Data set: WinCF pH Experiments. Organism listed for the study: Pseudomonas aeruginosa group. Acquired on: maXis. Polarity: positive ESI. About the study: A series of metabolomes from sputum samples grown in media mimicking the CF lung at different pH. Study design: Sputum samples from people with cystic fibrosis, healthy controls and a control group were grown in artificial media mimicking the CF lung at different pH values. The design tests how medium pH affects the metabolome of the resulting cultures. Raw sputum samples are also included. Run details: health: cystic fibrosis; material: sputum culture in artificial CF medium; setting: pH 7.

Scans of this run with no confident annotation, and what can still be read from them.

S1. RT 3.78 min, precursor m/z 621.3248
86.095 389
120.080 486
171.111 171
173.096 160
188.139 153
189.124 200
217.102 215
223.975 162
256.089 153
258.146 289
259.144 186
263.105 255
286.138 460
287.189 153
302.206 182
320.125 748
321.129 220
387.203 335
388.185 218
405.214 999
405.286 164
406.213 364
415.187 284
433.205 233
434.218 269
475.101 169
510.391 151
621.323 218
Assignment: Fragments with one fitting formula: 120.080 C8H10N+, 86.095 C5H12N+. Possible markers: 120.080 (phenylalanine immonium), 86.095 (leucine or isoleucine immonium).

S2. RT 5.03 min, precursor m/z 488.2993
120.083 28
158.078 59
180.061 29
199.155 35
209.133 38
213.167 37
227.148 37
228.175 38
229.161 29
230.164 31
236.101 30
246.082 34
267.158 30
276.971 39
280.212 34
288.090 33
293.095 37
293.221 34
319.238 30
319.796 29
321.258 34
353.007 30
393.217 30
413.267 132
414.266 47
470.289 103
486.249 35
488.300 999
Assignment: [M+Na]+ of C26H43NO6; a weak lead is glycocholic acid, CC(CCC(=O)NCC(=O)O)C1CCC2C3C(O)CC4CC(O)CCC4(C)C3CC(O)C12C or something close to it. Confidence 0.55.
Peak formulas, by exact mass: 488.300 C26H43NNaO6+ (precursor); 470.289 C26H41NNaO5+ loss of H2O; 414.266 C25H36NO4+ loss of CH7NaO2; 413.267 C24H38NaO4+ loss of C2H5NO2; 321.258 C24H33+ loss of C2H10NNaO6; 280.212 C13H30NO5+; 228.175 C16H22N+; 209.133 C16H17+; 158.078 C5H13NNaO3+
Ranked candidates for C26H43NO6 [M+Na]+: glycocholic acid, CC(CCC(=O)NCC(=O)O)C1CCC2C3C(O)CC4CC(O)CCC4(C)C3CC(O)C12C 7%; CC(CCC(=O)O)C1CCC2C3C(O)CC4CC(OC(=O)CN)CCC4(C)C3CC(O)C12C 3%; other 90%

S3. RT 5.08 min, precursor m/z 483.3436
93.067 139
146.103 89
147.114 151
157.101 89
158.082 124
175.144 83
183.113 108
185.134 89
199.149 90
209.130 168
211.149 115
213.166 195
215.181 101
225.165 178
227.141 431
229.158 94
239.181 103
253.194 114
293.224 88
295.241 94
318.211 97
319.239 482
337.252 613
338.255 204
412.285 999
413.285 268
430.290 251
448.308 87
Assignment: [M+NH4]+ of C26H43NO6; best candidate, uncertain: glycocholic acid, CC(CCC(=O)NCC(=O)O)C1CCC2C3C(O)CC4CC(O)CCC4(C)C3CC(O)C12C. Confidence 0.67.
Peak formulas, by exact mass: 448.308 C26H42NO5+ loss of H2O + NH3; 412.285 C26H38NO3+ loss of H9NO3; 337.252 C24H33O+ loss of C2H14N2O5; 319.239 C19H31N2O2+ loss of C7H16O4; 293.224 C17H29N2O2+ loss of C9H18O4; 253.194 C19H25+; 229.158 C16H21O+; 225.165 C17H21+; 211.149 C16H19+; 199.149 C15H19+; 183.113 C9H15N2O2+; 175.144 C8H19N2O2+; 157.101 C12H13+; 93.067 C2H9N2O2+
Ranked candidates for C26H43NO6 [M+NH4]+: glycocholic acid, CC(CCC(=O)NCC(=O)O)C1CCC2C3C(O)CC4CC(O)CCC4(C)C3CC(O)C12C 67%; glycohyocholic acid, CC(CCC(=O)NCC(=O)O)C1CCC2C3C(O)C(O)C4CC(O)CCC4(C)C3CCC12C 6%; CC(CCC(=O)NCC(=O)O)C1CCC2C3(O)CCC4CC(O)CCC4(C)C3CC(O)C12C 3%; other 24%

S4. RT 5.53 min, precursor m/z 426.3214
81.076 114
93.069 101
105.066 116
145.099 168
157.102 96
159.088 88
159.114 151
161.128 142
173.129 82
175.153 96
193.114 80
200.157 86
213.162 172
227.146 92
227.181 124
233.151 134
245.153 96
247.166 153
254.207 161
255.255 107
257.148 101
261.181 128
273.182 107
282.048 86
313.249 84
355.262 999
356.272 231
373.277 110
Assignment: Likely cholic acid, CC(CCC(=O)O)C1CCC2C3C(O)CC4CC(O)CCC4(C)C3CC(O)C12C or a close isomer (C24H40O5, [M+NH4]+).

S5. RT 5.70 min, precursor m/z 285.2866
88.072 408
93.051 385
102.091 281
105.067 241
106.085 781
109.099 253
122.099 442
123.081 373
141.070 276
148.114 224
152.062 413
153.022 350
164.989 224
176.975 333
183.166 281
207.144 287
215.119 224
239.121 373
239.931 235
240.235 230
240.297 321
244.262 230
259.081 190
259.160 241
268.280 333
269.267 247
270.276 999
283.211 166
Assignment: No confident match or formula.

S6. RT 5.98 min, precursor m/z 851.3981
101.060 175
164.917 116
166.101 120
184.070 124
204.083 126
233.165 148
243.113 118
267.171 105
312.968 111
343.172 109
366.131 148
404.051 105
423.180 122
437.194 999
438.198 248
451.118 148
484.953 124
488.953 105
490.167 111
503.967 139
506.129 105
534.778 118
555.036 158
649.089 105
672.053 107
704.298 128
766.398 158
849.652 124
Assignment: Tentative composition C48H60NaO12+. A better scan would help confirm this.

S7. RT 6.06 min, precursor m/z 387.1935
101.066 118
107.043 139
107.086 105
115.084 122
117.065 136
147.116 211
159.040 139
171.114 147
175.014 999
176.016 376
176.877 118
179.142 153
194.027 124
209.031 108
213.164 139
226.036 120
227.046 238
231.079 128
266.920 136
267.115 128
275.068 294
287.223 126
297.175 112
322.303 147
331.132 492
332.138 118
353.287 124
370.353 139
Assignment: Tentative composition C21H27N2O5+. A better scan would help confirm this.

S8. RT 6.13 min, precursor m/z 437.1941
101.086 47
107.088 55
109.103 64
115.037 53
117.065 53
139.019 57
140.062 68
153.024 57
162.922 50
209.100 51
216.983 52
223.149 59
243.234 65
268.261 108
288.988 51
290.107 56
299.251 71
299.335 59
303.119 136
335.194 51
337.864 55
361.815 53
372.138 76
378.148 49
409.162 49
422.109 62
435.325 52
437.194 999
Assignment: Tentative composition C24H30NaO6+. A better scan would help confirm this.

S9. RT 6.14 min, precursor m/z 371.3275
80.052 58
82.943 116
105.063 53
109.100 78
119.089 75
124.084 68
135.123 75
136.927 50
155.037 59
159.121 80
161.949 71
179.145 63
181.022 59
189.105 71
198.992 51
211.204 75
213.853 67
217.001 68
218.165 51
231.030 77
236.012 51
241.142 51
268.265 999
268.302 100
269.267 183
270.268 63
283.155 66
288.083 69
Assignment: Tentative composition C21H43N2O3+. Confidence 0.58.
Peak formulas, by exact mass: 268.265 C17H34NO+ loss of C4H9NO2; 211.204 C14H27O+ loss of C7H16N2O2

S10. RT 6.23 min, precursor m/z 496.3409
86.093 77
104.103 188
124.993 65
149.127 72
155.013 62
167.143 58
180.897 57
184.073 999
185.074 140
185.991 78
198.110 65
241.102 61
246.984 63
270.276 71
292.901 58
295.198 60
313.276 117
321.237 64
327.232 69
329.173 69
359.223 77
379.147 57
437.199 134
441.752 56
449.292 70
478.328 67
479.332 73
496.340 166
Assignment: Composition C24H51NO7P+; not identified further. A better scan would help confirm this. Confidence 0.97.
Peak formulas, by exact mass: 496.340 C24H51NO7P+ (precursor); 478.328 C24H49NO6P+ loss of H2O; 329.173 C13H30O7P+ loss of C11H21N; 313.276 C22H35N+•; 167.143 C11H19O+

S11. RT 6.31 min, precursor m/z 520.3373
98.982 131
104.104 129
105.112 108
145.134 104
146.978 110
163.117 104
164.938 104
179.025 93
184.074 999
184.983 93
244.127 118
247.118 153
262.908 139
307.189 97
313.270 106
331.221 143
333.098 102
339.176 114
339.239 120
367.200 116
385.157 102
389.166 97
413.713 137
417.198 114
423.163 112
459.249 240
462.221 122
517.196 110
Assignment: Composition C26H51NO7P+; not identified further. A better scan would help confirm this. Some main peaks are unassigned, so the spectrum may be mixed.

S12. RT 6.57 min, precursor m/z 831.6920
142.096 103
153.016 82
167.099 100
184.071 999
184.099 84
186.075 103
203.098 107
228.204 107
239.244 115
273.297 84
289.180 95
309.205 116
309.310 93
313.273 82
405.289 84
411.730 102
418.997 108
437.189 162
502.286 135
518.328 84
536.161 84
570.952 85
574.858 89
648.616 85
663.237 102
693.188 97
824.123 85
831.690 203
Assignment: Tentative composition C47H96N2O7P+. A better scan would help confirm this.

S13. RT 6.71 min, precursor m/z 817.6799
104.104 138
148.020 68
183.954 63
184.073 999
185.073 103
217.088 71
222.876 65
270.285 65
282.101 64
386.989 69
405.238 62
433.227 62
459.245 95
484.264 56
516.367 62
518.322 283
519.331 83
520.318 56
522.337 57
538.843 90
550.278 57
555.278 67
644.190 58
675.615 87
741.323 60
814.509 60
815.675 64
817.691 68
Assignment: Likely the lipid PC O-38:2 (C46H90NO7P, [M+NH4]+). Confidence 0.75.

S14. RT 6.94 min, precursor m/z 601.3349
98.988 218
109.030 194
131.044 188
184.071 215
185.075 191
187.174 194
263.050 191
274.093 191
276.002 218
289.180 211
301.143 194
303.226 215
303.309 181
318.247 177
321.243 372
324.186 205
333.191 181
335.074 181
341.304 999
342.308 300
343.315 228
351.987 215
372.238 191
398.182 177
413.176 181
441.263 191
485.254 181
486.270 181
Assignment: Tentative composition C27H54O12P+. A better scan would help confirm this.

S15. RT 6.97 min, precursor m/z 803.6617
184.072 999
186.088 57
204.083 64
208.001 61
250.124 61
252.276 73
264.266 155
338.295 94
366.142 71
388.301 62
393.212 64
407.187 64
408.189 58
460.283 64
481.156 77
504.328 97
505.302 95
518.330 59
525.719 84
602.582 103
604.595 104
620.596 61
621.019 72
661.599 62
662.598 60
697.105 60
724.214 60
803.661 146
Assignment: Tentative composition C45H92N2O7P+.
Peak formulas, by exact mass: 803.661 C45H92N2O7P+ (precursor); 620.596 C40H78NO3+ loss of C5H14NO4P; 393.212 C17H34N2O6P+; 388.301 C28H38N+; 250.124 C17H16NO+; 208.001 C5H7NO6P+; 186.088 C5H17NO4P+

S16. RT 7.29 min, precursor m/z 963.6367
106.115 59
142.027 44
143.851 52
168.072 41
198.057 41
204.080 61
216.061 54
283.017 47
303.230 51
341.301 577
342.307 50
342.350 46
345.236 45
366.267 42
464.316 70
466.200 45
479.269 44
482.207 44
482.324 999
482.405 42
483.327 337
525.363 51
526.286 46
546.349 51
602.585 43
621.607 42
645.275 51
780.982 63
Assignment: Composition C46H97N2O14P2+; not identified further. A better scan would help confirm this. Confidence 0.93.
Peak formulas, by exact mass: 602.585 C40H76NO2+; 345.236 C17H33N2O5+; 303.230 C20H31O2+; 204.080 C15H10N+; 142.027 C2H9NO4P+

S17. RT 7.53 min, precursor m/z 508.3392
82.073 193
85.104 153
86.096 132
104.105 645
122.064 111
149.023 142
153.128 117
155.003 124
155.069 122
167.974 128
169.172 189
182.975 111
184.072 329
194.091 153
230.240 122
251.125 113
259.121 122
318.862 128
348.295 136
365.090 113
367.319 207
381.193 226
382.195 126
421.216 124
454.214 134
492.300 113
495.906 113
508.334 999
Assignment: Tentative composition C25H51NO7P+.

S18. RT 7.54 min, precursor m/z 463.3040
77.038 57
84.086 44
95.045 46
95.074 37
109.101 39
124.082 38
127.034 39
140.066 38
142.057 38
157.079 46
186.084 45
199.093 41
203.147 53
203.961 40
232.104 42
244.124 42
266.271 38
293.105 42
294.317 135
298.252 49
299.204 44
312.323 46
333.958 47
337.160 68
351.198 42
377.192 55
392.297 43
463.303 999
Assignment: Fragments with one fitting formula: 109.101 C8H13+.

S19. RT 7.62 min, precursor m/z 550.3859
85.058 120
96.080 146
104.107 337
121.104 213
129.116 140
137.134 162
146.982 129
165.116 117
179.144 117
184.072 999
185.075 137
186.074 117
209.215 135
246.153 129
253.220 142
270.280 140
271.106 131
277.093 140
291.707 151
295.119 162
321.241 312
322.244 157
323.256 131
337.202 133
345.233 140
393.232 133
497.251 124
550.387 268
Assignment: Likely formula C28H56NO7P ([M+H]+, ion C28H57NO7P+).
